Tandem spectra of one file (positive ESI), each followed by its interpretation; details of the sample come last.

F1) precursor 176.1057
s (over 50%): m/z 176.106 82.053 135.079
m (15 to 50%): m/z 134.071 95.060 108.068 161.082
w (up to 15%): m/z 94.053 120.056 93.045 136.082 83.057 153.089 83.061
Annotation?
Fragments with one fitting formula: 161.082 C8H9N4+, 134.071 C7H8N3+, 120.056 C6H6N3+. RT = 0.0 min

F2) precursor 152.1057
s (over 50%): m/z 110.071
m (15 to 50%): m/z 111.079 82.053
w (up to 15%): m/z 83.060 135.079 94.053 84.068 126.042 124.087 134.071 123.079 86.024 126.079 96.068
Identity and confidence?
Fragments with one fitting formula: 124.087 C6H10N3+, 110.071 C5H8N3+, 83.060 C4H7N2+. Commonly read as 110.071 (histidine immonium), though other structures fit. RT = 0.3 min

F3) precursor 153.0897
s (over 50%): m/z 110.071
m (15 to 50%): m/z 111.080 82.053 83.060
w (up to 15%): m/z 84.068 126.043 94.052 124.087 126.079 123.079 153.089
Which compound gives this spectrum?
Losses from the precursor: C2H2O to 111.080. Fragments with one fitting formula: 110.071 C5H8N3+, 83.060 C4H7N2+. Commonly read as 110.071 (histidine immonium), though other structures fit. RT = 0.4 min

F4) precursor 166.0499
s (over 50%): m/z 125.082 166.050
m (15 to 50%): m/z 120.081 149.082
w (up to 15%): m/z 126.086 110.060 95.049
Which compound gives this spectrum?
Ion formula probably C8H8NO3+. Some main peaks are unassigned, so the spectrum may be mixed. RT = 0.4 min

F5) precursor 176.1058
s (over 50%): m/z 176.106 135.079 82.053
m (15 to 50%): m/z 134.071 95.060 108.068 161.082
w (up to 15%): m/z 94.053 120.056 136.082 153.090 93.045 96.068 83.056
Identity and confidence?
Fragments with one fitting formula: 161.082 C8H9N4+, 134.071 C7H8N3+, 120.056 C6H6N3+. RT = 0.5 min

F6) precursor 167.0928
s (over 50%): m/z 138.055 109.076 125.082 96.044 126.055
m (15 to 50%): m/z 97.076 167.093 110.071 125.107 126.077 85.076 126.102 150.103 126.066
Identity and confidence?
C7H11N4O+; most likely C7H10N4O as [M+H]+. No structure assigned. Confidence 0.76. RT = 0.5 min.
Assigned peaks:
- 85.076 C4H9N2+
- 96.044 C5H6NO+
- 97.076 C5H9N2+
- 109.076 C6H9N2+
- 110.071 C5H8N3+
- 125.082 C5H9N4+
- 126.066 C5H8N3O+
- 167.093 C7H11N4O+ precursor

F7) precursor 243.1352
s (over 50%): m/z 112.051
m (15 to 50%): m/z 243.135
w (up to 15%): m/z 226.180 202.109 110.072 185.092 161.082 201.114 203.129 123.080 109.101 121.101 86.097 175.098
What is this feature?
Ion formula probably C12H15N6+. Another ion of the same compound would help confirm this. RT = 0.5 min

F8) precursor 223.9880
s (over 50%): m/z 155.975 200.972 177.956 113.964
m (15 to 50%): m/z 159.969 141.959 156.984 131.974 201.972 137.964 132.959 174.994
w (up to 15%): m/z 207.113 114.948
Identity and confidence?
Likely inorganic or metal-containing ion. Confidence 0.80. RT = 0.6 min

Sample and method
Organism or sample type: Homo sapiens
MS platform: Q Exactive
Study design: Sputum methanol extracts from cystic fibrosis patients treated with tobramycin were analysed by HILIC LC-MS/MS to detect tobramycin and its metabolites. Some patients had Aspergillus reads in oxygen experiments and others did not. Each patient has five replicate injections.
This injection: material: sputum; treatment: tobramycin; clinical group: cystic fibrosis; extract: methanol, then water/methanol 4:1; method: HILIC positive DDA Q Exactive; aspergillus reads: present
Project: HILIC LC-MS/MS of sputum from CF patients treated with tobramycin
